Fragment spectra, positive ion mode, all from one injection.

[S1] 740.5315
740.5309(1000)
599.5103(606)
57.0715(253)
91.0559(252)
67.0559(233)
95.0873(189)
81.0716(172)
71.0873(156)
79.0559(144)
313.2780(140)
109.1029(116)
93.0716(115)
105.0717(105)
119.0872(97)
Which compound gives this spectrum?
Best ion formula, uncertain: C41H74NO10+. This spectrum alone may not be enough to confirm it. RT = 14.8 min

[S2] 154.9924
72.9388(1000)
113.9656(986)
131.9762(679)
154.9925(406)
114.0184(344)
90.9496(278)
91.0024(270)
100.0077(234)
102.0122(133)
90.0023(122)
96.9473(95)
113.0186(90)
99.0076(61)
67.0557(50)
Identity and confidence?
Reads as inorganic or metal-containing ion. Estimated probability 0.80. RT = 13.9 min

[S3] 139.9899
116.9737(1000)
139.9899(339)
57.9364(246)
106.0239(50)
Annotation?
Reads as inorganic or metal-containing ion. This scan alone may not settle the call. Estimated probability 0.78. RT = 14.5 min

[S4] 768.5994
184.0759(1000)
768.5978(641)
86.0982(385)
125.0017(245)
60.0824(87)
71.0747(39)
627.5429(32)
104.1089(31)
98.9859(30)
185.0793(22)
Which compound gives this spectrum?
Best ion formula, uncertain: C41H84N3NaO6P+. Another ion of the same compound would help confirm this. Estimated probability 0.80. RT = 14.3 min.
Peaks:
- 184.0759 C12H10NO+
- 768.5978 precursor

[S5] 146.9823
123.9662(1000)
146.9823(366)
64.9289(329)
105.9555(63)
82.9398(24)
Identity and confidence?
Reads as inorganic or metal-containing ion. Estimated probability 0.80. RT = 14.7 min

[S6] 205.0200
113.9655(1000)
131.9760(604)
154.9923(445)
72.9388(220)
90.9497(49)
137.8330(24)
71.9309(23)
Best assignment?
Reads as inorganic or metal-containing ion. Estimated probability 0.80. RT = 13.8 min

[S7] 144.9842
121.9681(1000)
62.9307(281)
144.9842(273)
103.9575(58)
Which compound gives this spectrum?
Reads as inorganic or metal-containing ion. Estimated probability 0.80. RT = 14.2 min

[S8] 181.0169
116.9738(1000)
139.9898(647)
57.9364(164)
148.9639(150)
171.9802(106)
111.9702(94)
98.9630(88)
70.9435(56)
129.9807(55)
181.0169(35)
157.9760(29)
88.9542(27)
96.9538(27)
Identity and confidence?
Reads as inorganic or metal-containing ion. Estimated probability 0.80. RT = 14.1 min

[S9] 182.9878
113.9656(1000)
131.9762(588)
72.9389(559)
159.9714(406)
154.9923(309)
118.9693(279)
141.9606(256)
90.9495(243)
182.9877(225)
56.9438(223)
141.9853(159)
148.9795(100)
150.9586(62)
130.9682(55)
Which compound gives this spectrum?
Reads as inorganic or metal-containing ion. Estimated probability 0.80. RT = 14.2 min

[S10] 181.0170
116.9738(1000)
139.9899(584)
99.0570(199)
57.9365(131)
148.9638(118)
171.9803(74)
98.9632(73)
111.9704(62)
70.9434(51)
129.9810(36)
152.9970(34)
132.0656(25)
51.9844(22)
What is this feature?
Reads as inorganic or metal-containing ion. Estimated probability 0.80. RT = 14.5 min

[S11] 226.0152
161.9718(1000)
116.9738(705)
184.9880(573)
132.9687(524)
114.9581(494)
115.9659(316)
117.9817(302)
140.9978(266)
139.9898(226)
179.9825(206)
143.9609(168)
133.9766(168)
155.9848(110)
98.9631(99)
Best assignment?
Reads as inorganic or metal-containing ion. Estimated probability 0.80. RT = 14.3 min

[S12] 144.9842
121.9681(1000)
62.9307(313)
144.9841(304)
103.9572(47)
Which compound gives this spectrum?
Reads as inorganic or metal-containing ion. Estimated probability 0.80. RT = 14.9 min

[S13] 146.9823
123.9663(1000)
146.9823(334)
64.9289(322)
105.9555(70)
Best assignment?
Reads as inorganic or metal-containing ion. Estimated probability 0.80. RT = 14.0 min

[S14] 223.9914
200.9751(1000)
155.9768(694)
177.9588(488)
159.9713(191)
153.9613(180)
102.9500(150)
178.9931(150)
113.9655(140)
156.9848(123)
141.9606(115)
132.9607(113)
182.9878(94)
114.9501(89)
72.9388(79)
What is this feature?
Reads as inorganic or metal-containing ion. Estimated probability 0.80. RT = 13.6 min

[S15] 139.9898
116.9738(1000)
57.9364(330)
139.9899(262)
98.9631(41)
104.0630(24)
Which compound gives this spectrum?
Reads as inorganic or metal-containing ion. Estimated probability 0.80. RT = 13.7 min

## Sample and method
Sample origin: Homo sapiens
Study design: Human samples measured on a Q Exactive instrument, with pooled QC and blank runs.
Method: Q Exactive
Project: data grenoble-08-06-2020-blabla
